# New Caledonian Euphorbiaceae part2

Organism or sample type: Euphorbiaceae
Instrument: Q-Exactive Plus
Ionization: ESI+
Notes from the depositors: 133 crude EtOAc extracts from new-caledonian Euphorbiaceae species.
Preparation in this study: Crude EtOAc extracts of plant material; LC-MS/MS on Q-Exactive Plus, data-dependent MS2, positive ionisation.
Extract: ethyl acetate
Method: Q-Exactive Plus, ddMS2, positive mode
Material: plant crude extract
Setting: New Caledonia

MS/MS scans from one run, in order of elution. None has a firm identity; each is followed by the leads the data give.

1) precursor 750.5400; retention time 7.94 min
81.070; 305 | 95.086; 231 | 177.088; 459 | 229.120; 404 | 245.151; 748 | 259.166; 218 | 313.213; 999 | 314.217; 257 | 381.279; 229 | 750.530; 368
By mass alone: 95.086 C7H11+, 81.070 C6H9+.

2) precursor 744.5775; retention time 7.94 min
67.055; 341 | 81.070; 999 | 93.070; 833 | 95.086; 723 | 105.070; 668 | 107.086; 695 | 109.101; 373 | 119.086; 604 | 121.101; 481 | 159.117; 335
By mass alone: 159.117 C12H15+, 119.086 C9H11+, 109.101 C8H13+, 107.086 C8H11+, 105.070 C8H9+, 95.086 C7H11+, 93.070 C7H9+, 81.070 C6H9+, 67.055 C5H7+.

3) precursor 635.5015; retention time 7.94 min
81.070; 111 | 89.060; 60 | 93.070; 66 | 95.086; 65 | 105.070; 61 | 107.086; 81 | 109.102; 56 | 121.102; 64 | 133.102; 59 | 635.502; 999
By mass alone: 109.102 C8H13+, 107.086 C8H11+, 105.070 C8H9+, 95.086 C7H11+, 93.070 C7H9+, 89.060 C4H9O2+, 81.070 C6H9+.

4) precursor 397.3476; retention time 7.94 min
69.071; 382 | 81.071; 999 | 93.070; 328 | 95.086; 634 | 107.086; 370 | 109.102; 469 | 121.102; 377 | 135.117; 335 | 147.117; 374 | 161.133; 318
By mass alone: 161.133 C12H17+, 147.117 C11H15+, 109.102 C8H13+, 107.086 C8H11+, 95.086 C7H11+, 93.070 C7H9+, 81.071 C6H9+.

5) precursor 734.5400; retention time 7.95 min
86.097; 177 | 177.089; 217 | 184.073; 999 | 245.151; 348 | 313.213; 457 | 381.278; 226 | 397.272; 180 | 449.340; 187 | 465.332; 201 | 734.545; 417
By mass alone: 86.097 C5H12N+.

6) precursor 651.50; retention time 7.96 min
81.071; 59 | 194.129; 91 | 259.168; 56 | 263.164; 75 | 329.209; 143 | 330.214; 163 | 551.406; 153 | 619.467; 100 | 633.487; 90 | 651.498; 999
No annotation.

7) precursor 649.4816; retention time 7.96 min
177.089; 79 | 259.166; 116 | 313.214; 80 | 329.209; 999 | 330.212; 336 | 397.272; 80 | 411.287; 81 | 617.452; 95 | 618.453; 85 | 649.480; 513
No confident match or formula.

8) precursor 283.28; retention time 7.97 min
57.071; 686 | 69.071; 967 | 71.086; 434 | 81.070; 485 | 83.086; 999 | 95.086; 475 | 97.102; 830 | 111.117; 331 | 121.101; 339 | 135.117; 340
By mass alone: 83.086 C6H11+, 81.070 C6H9+, 71.086 C5H11+.
